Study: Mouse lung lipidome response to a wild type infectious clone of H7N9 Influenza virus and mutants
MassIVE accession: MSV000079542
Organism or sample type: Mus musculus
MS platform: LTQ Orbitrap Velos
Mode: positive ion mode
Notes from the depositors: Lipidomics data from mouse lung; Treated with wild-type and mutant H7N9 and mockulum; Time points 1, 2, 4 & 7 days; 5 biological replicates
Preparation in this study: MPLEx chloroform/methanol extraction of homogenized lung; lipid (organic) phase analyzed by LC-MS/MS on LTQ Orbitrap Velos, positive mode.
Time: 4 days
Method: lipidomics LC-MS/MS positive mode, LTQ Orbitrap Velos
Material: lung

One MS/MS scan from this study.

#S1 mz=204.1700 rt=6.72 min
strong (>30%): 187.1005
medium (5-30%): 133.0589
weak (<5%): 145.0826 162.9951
The ion is C9H22N3O2+. A better scan would help confirm this. Much of the strong signal is not assigned to this ion.
